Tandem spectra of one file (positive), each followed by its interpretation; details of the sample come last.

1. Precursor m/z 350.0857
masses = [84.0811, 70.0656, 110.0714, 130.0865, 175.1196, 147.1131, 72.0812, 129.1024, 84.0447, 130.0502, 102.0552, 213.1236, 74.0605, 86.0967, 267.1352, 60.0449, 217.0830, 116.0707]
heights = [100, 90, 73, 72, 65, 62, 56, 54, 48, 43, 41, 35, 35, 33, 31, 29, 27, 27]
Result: Small ions: 147.1131 C6H15N2O2+, 130.0865 C6H12NO2+, 130.0502 C5H8NO3+, 116.0707 C5H10NO2+, 110.0714 C5H8N3+, 102.0552 C4H8NO2+, 86.0967 C5H12N+, 84.0811 C5H10N+, 84.0447 C4H6NO+, 74.0605 C3H8NO+, 72.0812 C4H10N+, 70.0656 C4H8N+, 60.0449 C2H6NO+. Tentative formulas, best first: C10H17N5O7P+ 0.33. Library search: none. RT 0.3 min.

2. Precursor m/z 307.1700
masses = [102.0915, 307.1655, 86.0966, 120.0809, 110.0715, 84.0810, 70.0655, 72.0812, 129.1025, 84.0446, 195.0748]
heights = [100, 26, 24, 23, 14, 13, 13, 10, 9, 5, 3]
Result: Small ions: 120.0809 C8H10N+, 110.0715 C5H8N3+, 102.0915 C5H12NO+, 86.0966 C5H12N+, 84.0810 C5H10N+, 84.0446 C4H6NO+, 72.0812 C4H10N+, 70.0655 C4H8N+. Formula: undetermined. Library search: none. RT 1.1 min.

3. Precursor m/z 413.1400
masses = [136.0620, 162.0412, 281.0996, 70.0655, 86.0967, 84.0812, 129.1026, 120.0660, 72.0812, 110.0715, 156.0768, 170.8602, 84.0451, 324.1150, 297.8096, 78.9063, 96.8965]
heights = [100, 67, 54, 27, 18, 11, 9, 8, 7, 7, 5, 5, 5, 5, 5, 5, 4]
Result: Likely N6-Threonylcarbamoyladenosine, CC(O)C(NC(=O)Nc1ncnc2c1ncn2C1OC(CO)C(O)C1O)C(=O)O (C15H20N6O8, [M+H]+). Likely class: Purine nucleosides. RT 1.7 min.
Chance of each structure for C15H20N6O8 [M+H]+: N6-Threonylcarbamoyladenosine, CC(O)C(NC(=O)Nc1ncnc2c1ncn2C1OC(CO)C(O)C1O)C(=O)O, p=0.73 | something else, p=0.27
Fragment ions: m/z 324.1150 C9H18N5O8+ (C6H3N lost) | m/z 281.0996 C10H13N6O4+ (*n1cnc2c(NC(=O)NC(C(=O)O)C(C)O)ncnc21) | m/z 162.0412 C6H4N5O+ | m/z 156.0768 C6H10N3O2+ | m/z 136.0620 C5H6N5+ protonated adenine | m/z 120.0660 C4H10NO3+ (*NC(C(=O)O)C(C)O) | m/z 110.0715 C5H8N3+ | m/z 86.0967 C5H12N+ | m/z 84.0812 C5H10N+ | m/z 84.0451 C4H6NO+ | m/z 72.0812 C4H10N+ | m/z 70.0655 C4H8N+

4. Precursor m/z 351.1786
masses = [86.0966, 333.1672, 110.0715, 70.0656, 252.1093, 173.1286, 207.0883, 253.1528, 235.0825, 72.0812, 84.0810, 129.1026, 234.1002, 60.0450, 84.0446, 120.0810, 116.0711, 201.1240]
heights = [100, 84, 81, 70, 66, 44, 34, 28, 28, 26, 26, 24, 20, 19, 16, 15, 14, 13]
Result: Small ions: 120.0810 C8H10N+, 116.0711 C5H10NO2+, 110.0715 C5H8N3+, 86.0966 C5H12N+, 84.0810 C5H10N+, 84.0446 C4H6NO+, 72.0812 C4H10N+, 70.0656 C4H8N+, 60.0450 C2H6NO+. Tentative formulas, best first: C15H23N6O4+ 0.40. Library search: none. RT 2.0 min.

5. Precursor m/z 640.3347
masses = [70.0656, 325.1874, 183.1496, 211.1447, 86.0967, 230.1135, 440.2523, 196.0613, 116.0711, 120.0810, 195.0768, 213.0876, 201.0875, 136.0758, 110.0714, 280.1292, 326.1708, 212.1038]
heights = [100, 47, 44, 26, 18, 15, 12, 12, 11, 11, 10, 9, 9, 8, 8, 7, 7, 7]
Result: Small ions: 136.0758 C8H10NO+, 120.0810 C8H10N+, 116.0711 C5H10NO2+, 110.0714 C5H8N3+, 86.0967 C5H12N+, 70.0656 C4H8N+. Formula: undetermined. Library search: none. RT 2.3 min.

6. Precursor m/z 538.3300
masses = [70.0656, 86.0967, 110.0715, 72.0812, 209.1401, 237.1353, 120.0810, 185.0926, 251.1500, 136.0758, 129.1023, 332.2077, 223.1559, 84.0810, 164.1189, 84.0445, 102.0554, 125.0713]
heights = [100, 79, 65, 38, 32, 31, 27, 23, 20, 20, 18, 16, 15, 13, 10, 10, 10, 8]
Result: Small ions: 136.0758 C8H10NO+, 125.0713 C6H9N2O+, 120.0810 C8H10N+, 110.0715 C5H8N3+, 102.0554 C4H8NO2+, 86.0967 C5H12N+, 84.0810 C5H10N+, 84.0445 C4H6NO+, 72.0812 C4H10N+, 70.0656 C4H8N+. Formula: undetermined. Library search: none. RT 2.6 min.

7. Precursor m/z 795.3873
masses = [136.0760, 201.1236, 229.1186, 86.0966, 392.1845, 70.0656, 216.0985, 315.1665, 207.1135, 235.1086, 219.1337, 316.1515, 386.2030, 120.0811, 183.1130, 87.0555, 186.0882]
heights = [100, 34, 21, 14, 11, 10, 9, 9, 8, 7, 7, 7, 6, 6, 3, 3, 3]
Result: Small ions: 136.0760 C8H10NO+, 120.0811 C8H10N+, 86.0966 C5H12N+, 70.0656 C4H8N+. Formula: undetermined. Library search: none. RT 2.7 min.

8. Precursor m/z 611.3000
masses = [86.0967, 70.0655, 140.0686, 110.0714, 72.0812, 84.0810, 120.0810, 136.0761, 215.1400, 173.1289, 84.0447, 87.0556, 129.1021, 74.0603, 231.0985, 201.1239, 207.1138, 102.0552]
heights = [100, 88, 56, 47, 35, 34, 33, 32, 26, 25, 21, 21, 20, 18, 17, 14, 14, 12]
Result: Small ions: 173.1289 C8H17N2O2+, 136.0761 C8H10NO+, 120.0810 C8H10N+, 110.0714 C5H8N3+, 102.0552 C4H8NO2+, 87.0556 C3H7N2O+, 86.0967 C5H12N+, 84.0810 C5H10N+, 84.0447 C4H6NO+, 74.0603 C3H8NO+, 72.0812 C4H10N+, 70.0655 C4H8N+. Formula: undetermined. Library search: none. RT 2.7 min.

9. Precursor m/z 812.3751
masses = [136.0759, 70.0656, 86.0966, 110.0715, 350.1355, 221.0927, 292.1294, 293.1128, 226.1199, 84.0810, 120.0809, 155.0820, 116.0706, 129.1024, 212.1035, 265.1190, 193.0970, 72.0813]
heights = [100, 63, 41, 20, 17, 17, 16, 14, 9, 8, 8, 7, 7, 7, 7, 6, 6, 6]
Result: Small ions: 155.0820 C7H11N2O2+, 136.0759 C8H10NO+, 120.0809 C8H10N+, 116.0706 C5H10NO2+, 110.0715 C5H8N3+, 86.0966 C5H12N+, 84.0810 C5H10N+, 72.0813 C4H10N+, 70.0656 C4H8N+. Formula: undetermined. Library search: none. RT 3.1 min.

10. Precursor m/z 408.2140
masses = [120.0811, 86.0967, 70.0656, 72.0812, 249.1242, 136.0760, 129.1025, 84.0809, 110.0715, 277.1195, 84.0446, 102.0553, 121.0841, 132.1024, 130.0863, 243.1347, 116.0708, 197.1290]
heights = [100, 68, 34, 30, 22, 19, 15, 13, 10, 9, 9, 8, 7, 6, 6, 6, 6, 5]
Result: Tentatively Glu-Ile-Phe, CCC(C)C(NC(=O)C(N)CCC(=O)O)C(=O)NC(Cc1ccccc1)C(=O)O or a related isomer (C20H29N3O6, [M+H]+). Likely class: Polypeptides. RT 3.1 min.
Chance of each structure for C20H29N3O6 [M+H]+: Glu-Phe-Ile, CCC(C)C(NC(=O)C(Cc1ccccc1)NC(=O)C(N)CCC(=O)O)C(=O)O, p=0.10 | Glu-Ile-Phe, CCC(C)C(NC(=O)C(N)CCC(=O)O)C(=O)NC(Cc1ccccc1)C(=O)O, p=0.07 | something else, p=0.83
Fragment ions: m/z 277.1195 C14H17N2O4+ | m/z 249.1242 C13H17N2O3+ | m/z 243.1347 C11H19N2O4+ | m/z 197.1290 C10H17N2O2+ | m/z 136.0760 C8H10NO+ | m/z 132.1024 C6H14NO2+ | m/z 130.0863 C6H12NO2+ | m/z 120.0811 C8H10N+ | m/z 116.0708 C5H10NO2+ | m/z 110.0715 C5H8N3+ | m/z 102.0553 C4H8NO2+ | m/z 86.0967 C5H12N+ | m/z 84.0809 C5H10N+ | m/z 84.0446 C4H6NO+ | m/z 72.0812 C4H10N+ | m/z 70.0656 C4H8N+

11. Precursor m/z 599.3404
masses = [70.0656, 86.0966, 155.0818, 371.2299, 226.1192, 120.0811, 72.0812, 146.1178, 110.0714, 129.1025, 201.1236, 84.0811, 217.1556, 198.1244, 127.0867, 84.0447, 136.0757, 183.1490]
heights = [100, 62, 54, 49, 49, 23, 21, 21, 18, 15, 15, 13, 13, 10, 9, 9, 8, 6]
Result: Ion formula probably C27H47N6O9+. A better scan would help confirm this. RT 3.3 min.
Fragment ions: m/z 226.1192 C10H16N3O3+ | m/z 217.1556 C10H21N2O3+ | m/z 201.1236 C9H17N2O3+ | m/z 198.1244 C9H16N3O2+ | m/z 183.1490 C10H19N2O+ | m/z 155.0818 C7H11N2O2+ | m/z 146.1178 C7H16NO2+ | m/z 136.0757 C8H10NO+ | m/z 127.0867 C6H11N2O+ | m/z 120.0811 C8H10N+ | m/z 110.0714 C5H8N3+ | m/z 86.0966 C5H12N+ | m/z 84.0811 C5H10N+ | m/z 84.0447 C4H6NO+ | m/z 72.0812 C4H10N+ | m/z 70.0656 C4H8N+

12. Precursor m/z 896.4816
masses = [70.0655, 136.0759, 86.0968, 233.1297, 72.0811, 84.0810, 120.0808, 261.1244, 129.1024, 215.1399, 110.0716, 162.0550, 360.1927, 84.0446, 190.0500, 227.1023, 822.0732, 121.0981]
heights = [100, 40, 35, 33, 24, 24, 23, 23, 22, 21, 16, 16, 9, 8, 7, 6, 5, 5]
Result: Small ions: 136.0759 C8H10NO+, 120.0808 C8H10N+, 110.0716 C5H8N3+, 86.0968 C5H12N+, 84.0810 C5H10N+, 84.0446 C4H6NO+, 72.0811 C4H10N+, 70.0655 C4H8N+. Formula: undetermined. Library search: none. RT 3.6 min.

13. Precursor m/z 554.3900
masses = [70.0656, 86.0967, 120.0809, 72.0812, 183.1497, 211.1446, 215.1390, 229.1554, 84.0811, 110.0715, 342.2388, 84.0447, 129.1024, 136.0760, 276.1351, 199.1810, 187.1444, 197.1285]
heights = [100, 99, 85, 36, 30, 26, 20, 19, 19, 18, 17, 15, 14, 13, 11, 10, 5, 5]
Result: Likely formula C28H51N5O6 ([M+H]+, ion C28H52N5O6+). RT 3.6 min.
Fragment ions: m/z 342.2388 C17H32N3O4+ | m/z 276.1351 C14H18N3O3+ | m/z 229.1554 C11H21N2O3+ | m/z 215.1390 C10H19N2O3+ | m/z 211.1446 C11H19N2O2+ | m/z 199.1810 C11H23N2O+ | m/z 197.1285 C10H17N2O2+ | m/z 187.1444 C9H19N2O2+ | m/z 183.1497 C10H19N2O+ | m/z 136.0760 C8H10NO+ | m/z 120.0809 C8H10N+ | m/z 110.0715 C5H8N3+ | m/z 86.0967 C5H12N+ | m/z 84.0811 C5H10N+ | m/z 84.0447 C4H6NO+ | m/z 72.0812 C4H10N+ | m/z 70.0656 C4H8N+

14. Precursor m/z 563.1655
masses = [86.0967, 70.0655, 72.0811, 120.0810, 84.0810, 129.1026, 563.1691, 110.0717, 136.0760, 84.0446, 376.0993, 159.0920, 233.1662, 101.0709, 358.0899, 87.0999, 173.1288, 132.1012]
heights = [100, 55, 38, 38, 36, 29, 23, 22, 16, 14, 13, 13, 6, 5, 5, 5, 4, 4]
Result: Small ions: 159.0920 C10H11N2+, 136.0760 C8H10NO+, 120.0810 C8H10N+, 110.0717 C5H8N3+, 101.0709 C4H9N2O+, 86.0967 C5H12N+, 84.0810 C5H10N+, 84.0446 C4H6NO+, 72.0811 C4H10N+, 70.0655 C4H8N+. Formula: undetermined. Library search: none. RT 3.7 min.

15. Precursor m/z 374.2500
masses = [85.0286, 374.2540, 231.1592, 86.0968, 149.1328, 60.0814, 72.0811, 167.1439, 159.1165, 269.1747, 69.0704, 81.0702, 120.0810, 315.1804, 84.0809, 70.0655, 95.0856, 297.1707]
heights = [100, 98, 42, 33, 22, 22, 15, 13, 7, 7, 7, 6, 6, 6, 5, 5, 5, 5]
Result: Small ions: 167.1439 C11H19O+, 159.1165 C12H15+, 149.1328 C11H17+, 120.0810 C8H10N+, 86.0968 C5H12N+, 85.0286 C4H5O2+, 84.0809 C5H10N+, 81.0702 C6H9+, 72.0811 C4H10N+, 70.0655 C4H8N+, 69.0704 C5H9+, 60.0814 C3H10N+. Formula: undetermined. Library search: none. RT 3.7 min.

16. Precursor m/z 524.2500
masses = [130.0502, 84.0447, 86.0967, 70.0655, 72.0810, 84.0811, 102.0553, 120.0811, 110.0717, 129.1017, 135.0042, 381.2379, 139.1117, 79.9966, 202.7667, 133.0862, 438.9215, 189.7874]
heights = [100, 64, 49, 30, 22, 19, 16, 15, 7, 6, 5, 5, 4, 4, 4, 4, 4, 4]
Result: Small ions: 130.0502 C5H8NO3+, 120.0811 C8H10N+, 110.0717 C5H8N3+, 102.0553 C4H8NO2+, 86.0967 C5H12N+, 84.0811 C5H10N+, 84.0447 C4H6NO+, 72.0810 C4H10N+, 70.0655 C4H8N+. Formula: undetermined. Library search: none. RT 4.0 min.

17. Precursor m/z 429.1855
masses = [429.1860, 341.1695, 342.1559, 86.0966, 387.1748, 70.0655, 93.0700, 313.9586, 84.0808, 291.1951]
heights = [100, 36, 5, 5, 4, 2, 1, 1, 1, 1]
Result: Likely formula C18H34N2O4S2 ([M+Na]+, ion C18H34N2NaO4S2+). Likely class: Carboxylic acids and derivatives. Another ion of the same compound would help confirm this. RT 4.1 min.
Fragment ions: m/z 429.1860 precursor | m/z 387.1748 C16H32N2NaO3S2+ (C2H2O lost) | m/z 342.1559 C17H28NO2S2+ (CH6NNaO2 lost) | m/z 341.1695 C15H30N2NaOS2+ (C3H4O3 lost) | m/z 93.0700 C7H9+ | m/z 86.0966 C5H12N+ | m/z 70.0655 C4H8N+

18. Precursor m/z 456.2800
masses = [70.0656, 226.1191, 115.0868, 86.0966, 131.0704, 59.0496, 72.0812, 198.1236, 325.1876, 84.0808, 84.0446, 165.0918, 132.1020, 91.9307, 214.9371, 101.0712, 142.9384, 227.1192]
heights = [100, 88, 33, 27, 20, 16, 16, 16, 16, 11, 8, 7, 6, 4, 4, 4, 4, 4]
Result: Composition C20H42NO10+; not identified further. A better scan would help confirm this. RT 4.1 min.
Fragment ions: m/z 325.1876 C14H29O8+ | m/z 165.0918 C10H13O2+ | m/z 131.0704 C6H11O3+ | m/z 59.0496 C3H7O+

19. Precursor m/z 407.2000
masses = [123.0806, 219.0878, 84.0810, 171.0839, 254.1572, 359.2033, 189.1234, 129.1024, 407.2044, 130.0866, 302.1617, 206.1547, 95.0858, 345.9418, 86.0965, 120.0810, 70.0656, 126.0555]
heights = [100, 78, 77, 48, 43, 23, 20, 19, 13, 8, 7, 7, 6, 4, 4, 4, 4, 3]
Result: Small ions: 130.0866 C6H12NO2+, 123.0806 C8H11O+, 95.0858 C7H11+, 84.0810 C5H10N+. Formula: undetermined. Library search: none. RT 4.1 min.

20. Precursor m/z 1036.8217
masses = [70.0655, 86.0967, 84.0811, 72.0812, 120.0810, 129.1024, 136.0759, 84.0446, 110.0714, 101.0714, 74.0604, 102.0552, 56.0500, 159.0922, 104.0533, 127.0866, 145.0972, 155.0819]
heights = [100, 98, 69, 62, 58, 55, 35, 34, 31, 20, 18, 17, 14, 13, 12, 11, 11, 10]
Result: Small ions: 159.0922 C10H11N2+, 155.0819 C7H11N2O2+, 145.0972 C6H13N2O2+, 136.0759 C8H10NO+, 127.0866 C6H11N2O+, 120.0810 C8H10N+, 110.0714 C5H8N3+, 102.0552 C4H8NO2+, 101.0714 C4H9N2O+, 86.0967 C5H12N+, 84.0811 C5H10N+, 84.0446 C4H6NO+, 74.0604 C3H8NO+, 72.0812 C4H10N+, 70.0655 C4H8N+, 56.0500 C3H6N+. Formula: undetermined. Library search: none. RT 4.2 min.

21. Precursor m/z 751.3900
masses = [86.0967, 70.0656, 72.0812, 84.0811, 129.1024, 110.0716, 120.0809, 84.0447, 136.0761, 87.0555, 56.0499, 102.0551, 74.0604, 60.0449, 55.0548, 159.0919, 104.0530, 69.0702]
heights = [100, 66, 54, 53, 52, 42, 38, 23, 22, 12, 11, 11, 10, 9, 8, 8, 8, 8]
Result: Small ions: 159.0919 C10H11N2+, 136.0761 C8H10NO+, 120.0809 C8H10N+, 110.0716 C5H8N3+, 102.0551 C4H8NO2+, 87.0555 C3H7N2O+, 86.0967 C5H12N+, 84.0811 C5H10N+, 84.0447 C4H6NO+, 74.0604 C3H8NO+, 72.0812 C4H10N+, 70.0656 C4H8N+, 69.0702 C5H9+, 60.0449 C2H6NO+, 56.0499 C3H6N+, 55.0548 C4H7+. Formula: undetermined. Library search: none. RT 4.2 min.

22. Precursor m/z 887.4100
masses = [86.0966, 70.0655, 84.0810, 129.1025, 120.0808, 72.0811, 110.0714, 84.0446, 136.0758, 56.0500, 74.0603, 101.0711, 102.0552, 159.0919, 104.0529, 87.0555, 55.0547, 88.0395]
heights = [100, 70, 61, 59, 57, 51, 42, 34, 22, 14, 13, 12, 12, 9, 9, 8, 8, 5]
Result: Small ions: 159.0919 C10H11N2+, 136.0758 C8H10NO+, 120.0808 C8H10N+, 110.0714 C5H8N3+, 102.0552 C4H8NO2+, 101.0711 C4H9N2O+, 87.0555 C3H7N2O+, 86.0966 C5H12N+, 84.0810 C5H10N+, 84.0446 C4H6NO+, 74.0603 C3H8NO+, 72.0811 C4H10N+, 70.0655 C4H8N+, 56.0500 C3H6N+, 55.0547 C4H7+. Formula: undetermined. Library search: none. RT 4.3 min.

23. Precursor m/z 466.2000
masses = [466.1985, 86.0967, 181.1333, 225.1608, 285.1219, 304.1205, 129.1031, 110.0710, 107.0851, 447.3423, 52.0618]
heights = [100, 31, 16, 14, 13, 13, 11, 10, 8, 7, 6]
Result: Small ions: 110.0710 C5H8N3+, 107.0851 C8H11+, 86.0967 C5H12N+. Formula: undetermined. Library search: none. RT 4.3 min.

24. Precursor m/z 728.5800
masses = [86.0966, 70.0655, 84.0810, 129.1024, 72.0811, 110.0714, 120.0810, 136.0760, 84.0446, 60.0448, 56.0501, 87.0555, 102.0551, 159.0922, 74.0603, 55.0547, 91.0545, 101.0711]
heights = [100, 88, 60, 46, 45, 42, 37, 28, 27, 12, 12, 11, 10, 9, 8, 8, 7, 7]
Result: Small ions: 159.0922 C10H11N2+, 136.0760 C8H10NO+, 120.0810 C8H10N+, 110.0714 C5H8N3+, 102.0551 C4H8NO2+, 101.0711 C4H9N2O+, 91.0545 C7H7+, 87.0555 C3H7N2O+, 86.0966 C5H12N+, 84.0810 C5H10N+, 84.0446 C4H6NO+, 74.0603 C3H8NO+, 72.0811 C4H10N+, 70.0655 C4H8N+, 60.0448 C2H6NO+, 56.0501 C3H6N+, 55.0547 C4H7+. Tentative formulas, best first: C40H78N3O8+ 0.11. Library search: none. RT 4.4 min.

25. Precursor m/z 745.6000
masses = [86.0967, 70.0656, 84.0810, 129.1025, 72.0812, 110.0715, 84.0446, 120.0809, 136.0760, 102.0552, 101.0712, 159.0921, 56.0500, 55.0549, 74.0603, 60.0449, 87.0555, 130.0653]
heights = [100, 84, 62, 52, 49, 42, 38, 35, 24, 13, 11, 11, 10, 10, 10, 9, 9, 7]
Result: Small ions: 159.0921 C10H11N2+, 136.0760 C8H10NO+, 130.0653 C9H8N+, 120.0809 C8H10N+, 110.0715 C5H8N3+, 102.0552 C4H8NO2+, 101.0712 C4H9N2O+, 87.0555 C3H7N2O+, 86.0967 C5H12N+, 84.0810 C5H10N+, 84.0446 C4H6NO+, 74.0603 C3H8NO+, 72.0812 C4H10N+, 70.0656 C4H8N+, 60.0449 C2H6NO+, 56.0500 C3H6N+, 55.0549 C4H7+. Formula: undetermined. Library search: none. RT 4.5 min.

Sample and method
Species: Mus musculus
Instrument: Q Exactive
Sample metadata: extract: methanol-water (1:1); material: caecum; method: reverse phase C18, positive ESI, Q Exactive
Study: ABX 3D Mouse Plates 1-16
